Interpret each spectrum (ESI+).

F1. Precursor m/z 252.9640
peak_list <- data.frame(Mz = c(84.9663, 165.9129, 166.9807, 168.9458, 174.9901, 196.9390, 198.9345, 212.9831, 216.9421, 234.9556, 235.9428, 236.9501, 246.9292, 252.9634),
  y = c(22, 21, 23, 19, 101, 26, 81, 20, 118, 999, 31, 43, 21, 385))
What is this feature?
Reads as inorganic or metal-containing ion. tR 110 s.

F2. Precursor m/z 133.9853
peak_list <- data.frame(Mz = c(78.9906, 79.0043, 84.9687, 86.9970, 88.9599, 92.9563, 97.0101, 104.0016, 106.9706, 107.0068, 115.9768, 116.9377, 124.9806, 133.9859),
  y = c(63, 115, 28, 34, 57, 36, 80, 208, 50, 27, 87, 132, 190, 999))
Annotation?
Reads as inorganic or metal-containing ion. This scan alone may not settle the call. tR 113 s.

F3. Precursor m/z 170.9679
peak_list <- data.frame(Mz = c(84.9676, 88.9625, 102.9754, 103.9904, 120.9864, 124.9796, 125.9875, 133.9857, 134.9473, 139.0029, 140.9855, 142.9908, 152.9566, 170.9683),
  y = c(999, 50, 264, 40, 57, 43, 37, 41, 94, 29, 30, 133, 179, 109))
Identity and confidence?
Reads as inorganic or metal-containing ion. tR 113 s.

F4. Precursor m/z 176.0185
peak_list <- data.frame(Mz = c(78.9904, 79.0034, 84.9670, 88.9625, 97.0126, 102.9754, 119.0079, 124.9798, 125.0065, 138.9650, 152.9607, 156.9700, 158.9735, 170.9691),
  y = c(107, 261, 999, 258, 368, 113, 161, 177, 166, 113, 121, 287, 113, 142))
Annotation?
No annotation. tR 113 s.

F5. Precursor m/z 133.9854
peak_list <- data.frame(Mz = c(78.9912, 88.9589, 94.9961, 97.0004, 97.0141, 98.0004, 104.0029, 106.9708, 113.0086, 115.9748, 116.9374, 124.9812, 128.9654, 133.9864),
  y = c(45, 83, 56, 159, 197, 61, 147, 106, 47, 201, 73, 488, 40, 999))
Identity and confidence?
Reads as inorganic or metal-containing ion. This scan alone may not settle the call. tR 114 s.

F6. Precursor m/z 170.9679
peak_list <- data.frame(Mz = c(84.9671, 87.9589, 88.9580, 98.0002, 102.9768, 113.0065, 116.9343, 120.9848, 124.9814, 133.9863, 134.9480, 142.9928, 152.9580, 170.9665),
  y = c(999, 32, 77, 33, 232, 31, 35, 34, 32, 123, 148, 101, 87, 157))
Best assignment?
Reads as inorganic or metal-containing ion. tR 114 s.

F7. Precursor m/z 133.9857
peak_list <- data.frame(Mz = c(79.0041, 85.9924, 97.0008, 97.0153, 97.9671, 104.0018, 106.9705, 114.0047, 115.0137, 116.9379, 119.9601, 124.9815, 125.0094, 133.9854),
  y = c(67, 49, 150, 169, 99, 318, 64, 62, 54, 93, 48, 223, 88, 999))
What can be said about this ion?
Reads as inorganic or metal-containing ion. This scan alone may not settle the call. tR 115 s.

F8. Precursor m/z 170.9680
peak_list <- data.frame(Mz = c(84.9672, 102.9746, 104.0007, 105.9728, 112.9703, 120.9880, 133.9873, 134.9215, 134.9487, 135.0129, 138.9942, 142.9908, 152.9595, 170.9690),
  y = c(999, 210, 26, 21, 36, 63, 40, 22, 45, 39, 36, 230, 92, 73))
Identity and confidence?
Reads as inorganic or metal-containing ion. tR 115 s.

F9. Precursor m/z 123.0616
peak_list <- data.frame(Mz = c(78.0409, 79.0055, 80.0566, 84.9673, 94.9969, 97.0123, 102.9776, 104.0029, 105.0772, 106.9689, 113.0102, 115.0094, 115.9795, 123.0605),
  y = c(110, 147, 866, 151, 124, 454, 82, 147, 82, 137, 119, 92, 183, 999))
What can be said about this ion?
Mass differences fit HNCO to 80.0566, CH3NO to 78.0409. tR 115 s.

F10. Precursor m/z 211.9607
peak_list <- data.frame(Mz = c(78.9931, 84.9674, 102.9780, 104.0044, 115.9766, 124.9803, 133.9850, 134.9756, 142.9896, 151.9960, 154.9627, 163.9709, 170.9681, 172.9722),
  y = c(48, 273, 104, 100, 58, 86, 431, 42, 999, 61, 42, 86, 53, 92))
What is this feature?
Reads as inorganic or metal-containing ion. tR 115 s.

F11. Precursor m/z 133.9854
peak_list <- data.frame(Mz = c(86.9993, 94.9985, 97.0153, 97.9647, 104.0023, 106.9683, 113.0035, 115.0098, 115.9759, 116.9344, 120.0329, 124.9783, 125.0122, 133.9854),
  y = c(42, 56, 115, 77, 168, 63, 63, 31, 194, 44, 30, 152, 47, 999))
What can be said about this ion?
Reads as inorganic or metal-containing ion. This scan alone may not settle the call. tR 116 s.

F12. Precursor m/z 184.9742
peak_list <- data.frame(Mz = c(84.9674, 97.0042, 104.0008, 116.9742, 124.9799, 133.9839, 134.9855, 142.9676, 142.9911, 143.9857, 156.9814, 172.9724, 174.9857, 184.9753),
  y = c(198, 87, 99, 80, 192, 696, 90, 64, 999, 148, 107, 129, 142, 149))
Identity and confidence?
Reads as inorganic or metal-containing ion. tR 116 s.

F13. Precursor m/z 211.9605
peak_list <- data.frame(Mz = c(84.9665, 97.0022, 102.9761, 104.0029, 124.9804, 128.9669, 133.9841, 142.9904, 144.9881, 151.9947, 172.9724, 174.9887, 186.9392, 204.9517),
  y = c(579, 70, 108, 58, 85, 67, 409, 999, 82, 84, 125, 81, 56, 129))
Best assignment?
Reads as inorganic or metal-containing ion. tR 117 s.

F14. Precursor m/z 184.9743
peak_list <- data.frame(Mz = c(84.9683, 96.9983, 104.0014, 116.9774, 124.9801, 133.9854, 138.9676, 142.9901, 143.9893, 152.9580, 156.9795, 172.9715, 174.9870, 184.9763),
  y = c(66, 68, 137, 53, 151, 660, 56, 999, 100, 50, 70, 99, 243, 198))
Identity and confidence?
Reads as inorganic or metal-containing ion. tR 117 s.

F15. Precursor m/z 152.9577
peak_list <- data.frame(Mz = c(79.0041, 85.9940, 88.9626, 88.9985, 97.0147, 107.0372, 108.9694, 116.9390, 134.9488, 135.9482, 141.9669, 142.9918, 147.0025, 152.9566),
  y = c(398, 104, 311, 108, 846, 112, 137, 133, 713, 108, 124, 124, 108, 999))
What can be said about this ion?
Mass differences fit H2O to 134.9488, CO2 to 108.9694. tR 118 s.

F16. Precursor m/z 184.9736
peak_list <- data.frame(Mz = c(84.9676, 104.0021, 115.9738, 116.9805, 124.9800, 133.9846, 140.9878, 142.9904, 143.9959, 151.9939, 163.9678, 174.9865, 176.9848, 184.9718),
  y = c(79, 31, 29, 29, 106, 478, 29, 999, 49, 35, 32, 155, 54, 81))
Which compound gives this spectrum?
Reads as inorganic or metal-containing ion. tR 118 s.

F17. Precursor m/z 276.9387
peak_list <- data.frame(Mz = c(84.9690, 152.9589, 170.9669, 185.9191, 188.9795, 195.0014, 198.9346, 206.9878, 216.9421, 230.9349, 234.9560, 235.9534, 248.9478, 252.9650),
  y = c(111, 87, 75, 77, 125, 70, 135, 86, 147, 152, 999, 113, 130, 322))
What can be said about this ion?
Reads as inorganic or metal-containing ion. This scan alone may not settle the call. tR 119 s.

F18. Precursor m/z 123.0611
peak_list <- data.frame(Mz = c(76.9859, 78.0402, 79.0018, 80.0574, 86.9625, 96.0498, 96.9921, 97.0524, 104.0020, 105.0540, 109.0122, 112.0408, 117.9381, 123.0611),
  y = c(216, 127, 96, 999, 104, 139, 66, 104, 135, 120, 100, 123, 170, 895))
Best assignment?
Mass differences fit HCN to 96.0498, CH3NO to 78.0402. tR 119 s.

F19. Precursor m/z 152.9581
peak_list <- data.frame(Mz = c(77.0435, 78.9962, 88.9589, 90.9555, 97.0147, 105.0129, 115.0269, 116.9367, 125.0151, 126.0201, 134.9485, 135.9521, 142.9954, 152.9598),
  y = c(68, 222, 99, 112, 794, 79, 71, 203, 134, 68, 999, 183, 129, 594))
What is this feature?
Mass differences fit H2O to 134.9485, 2 H2O to 116.9367. tR 120 s.

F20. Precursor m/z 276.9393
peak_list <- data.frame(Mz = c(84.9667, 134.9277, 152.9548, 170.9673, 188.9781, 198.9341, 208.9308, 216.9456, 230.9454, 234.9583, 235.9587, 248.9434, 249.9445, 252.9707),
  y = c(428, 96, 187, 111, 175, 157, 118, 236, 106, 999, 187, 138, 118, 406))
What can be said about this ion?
Reads as inorganic or metal-containing ion. This scan alone may not settle the call. tR 120 s.

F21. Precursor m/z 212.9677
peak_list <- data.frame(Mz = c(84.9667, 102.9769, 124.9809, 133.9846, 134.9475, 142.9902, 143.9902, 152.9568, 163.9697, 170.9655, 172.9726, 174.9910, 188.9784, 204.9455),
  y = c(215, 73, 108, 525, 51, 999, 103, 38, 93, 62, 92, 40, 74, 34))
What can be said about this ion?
Reads as inorganic or metal-containing ion. tR 120 s.

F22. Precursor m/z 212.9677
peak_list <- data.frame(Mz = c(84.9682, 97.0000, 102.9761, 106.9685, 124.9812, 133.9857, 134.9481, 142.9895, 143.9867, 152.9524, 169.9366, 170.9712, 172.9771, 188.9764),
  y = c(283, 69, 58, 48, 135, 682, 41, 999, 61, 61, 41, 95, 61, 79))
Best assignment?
Reads as inorganic or metal-containing ion. tR 121 s.

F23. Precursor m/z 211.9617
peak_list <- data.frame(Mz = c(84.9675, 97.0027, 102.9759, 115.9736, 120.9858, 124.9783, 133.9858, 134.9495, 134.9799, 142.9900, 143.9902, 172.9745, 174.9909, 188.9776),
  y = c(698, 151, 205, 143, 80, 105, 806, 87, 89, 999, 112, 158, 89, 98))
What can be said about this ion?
Reads as inorganic or metal-containing ion. tR 122 s.

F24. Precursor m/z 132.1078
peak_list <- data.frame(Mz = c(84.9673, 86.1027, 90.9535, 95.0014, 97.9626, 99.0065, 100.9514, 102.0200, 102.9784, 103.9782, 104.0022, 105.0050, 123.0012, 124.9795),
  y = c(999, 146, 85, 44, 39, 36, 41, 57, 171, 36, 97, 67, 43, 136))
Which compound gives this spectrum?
Mass differences fit CH2O2 to 86.1027. tR 122 s.

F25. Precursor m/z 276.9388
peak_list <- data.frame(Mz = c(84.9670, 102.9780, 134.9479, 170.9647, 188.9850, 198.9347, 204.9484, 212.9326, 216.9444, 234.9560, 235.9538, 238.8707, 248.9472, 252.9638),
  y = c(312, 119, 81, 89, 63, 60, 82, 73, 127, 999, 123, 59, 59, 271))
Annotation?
Reads as inorganic or metal-containing ion. This scan alone may not settle the call. tR 122 s.

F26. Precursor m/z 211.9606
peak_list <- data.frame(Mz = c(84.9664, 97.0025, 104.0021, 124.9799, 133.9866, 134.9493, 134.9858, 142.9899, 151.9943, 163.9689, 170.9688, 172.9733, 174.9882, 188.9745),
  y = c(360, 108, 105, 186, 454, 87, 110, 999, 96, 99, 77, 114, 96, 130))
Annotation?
Reads as inorganic or metal-containing ion. tR 123 s.

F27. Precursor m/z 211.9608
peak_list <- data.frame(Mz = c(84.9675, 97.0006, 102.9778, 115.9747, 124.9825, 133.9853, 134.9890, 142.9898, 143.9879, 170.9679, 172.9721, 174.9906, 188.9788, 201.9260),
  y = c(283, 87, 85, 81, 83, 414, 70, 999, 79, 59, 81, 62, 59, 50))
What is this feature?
Reads as inorganic or metal-containing ion. tR 124 s.

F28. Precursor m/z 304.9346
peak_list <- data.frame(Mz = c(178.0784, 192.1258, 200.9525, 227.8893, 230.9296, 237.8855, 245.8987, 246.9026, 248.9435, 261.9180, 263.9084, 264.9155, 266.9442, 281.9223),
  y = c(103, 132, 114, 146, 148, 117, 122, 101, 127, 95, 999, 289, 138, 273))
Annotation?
Reads as inorganic or metal-containing ion. This scan alone may not settle the call. tR 124 s.

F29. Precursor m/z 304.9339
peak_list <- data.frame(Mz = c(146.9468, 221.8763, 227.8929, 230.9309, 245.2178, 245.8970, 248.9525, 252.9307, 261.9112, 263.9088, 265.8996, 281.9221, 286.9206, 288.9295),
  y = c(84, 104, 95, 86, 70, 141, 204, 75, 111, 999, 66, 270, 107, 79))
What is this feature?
Reads as inorganic or metal-containing ion. This scan alone may not settle the call. tR 126 s.

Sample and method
Species: Mus musculus
Instrument: impact
Run details: material: ear tissue, lesion site or matched center; time: 8 weeks post-infection; treatment: Leishmania major infection; extract: organic (dichloromethane:methanol 3:1)
Dataset: Leishmania major ear infection Apr 2017
MassIVE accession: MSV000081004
